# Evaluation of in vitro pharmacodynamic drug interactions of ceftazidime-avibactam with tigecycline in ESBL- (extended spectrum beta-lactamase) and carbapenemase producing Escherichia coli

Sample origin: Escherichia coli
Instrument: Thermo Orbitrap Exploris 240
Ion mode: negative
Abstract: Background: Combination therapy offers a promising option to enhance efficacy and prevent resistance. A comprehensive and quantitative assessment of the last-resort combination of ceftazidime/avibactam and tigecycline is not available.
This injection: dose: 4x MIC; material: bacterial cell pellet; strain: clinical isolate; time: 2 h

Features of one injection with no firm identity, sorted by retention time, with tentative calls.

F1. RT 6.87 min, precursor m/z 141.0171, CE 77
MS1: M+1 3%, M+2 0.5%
59.0139 100 C2H3O2-
Ion formula probably C4H6NaO4-. Another ion of the same compound would help confirm this.

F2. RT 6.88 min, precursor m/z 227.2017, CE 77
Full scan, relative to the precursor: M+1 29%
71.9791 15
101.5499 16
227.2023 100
Ion formula probably C14H27O2-. A better scan would help confirm this.

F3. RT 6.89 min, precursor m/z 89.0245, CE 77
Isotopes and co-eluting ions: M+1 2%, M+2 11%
41.0033 10 C2HO-
43.0191 34 C2H3O-
67.2768 8
67.4830 7
71.4252 7
89.0246 100 C3H5O3- precursor
The ion is C3H5O3-.

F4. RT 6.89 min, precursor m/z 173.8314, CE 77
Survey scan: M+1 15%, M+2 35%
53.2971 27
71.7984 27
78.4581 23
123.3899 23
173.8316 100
Reads as inorganic or metal-containing ion. A better scan would help confirm this.

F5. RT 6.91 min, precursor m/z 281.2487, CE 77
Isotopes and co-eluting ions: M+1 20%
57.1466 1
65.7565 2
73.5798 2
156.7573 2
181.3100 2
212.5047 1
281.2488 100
The ion is C18H33O2-. A better scan would help confirm this.

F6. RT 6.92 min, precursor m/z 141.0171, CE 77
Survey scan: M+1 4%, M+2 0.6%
59.0139 100 C2H3O2-
Ion formula probably C4H6NaO4-. Another ion of the same compound would help confirm this.

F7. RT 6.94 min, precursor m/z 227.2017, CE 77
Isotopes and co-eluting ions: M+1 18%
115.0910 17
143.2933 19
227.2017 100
The ion is C14H27O2-. A better scan would help confirm this.

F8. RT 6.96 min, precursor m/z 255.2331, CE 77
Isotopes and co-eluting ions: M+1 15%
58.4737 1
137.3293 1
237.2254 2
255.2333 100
Ion formula probably C16H31O2-. A better scan would help confirm this.

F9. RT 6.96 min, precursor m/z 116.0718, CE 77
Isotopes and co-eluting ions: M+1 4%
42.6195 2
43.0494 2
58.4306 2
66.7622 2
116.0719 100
The ion is C5H10NO2-. A better scan would help confirm this.

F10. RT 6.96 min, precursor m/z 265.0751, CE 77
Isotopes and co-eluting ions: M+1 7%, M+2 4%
59.0139 100 C2H3O2-
96.9600 17 HO4S-
97.9411 16
164.0902 14
201.8231 17
Ion formula probably C10H17O6S-.

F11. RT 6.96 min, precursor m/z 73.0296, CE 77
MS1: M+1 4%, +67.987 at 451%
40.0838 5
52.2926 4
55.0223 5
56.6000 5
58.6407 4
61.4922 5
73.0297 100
Ion formula probably C3H5O2-. A better scan would help confirm this.

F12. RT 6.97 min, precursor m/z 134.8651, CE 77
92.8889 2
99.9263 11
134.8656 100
Reads as inorganic or metal-containing ion. A better scan would help confirm this. The spectrum may be mixed.

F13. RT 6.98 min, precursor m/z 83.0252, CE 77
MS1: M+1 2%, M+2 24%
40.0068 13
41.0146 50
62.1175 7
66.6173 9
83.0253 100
Ion C3H3N2O-, likely [M-H]- of C3H4N2O; structure open.
Possible structures for C3H4N2O [M-H]- (probability): N-cyanoacetamide, CC(=O)NC#N: 0.45; not listed: 0.55

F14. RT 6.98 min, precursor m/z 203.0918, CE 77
59.0139 100 C2H3O2-
111.8971 7
121.0888 59
160.9779 8
Ion formula probably C9H15O5-. The spectrum may be mixed.

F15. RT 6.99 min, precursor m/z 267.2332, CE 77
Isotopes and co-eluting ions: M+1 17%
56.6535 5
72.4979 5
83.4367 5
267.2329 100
Ion formula probably C17H31O2-. A better scan would help confirm this.
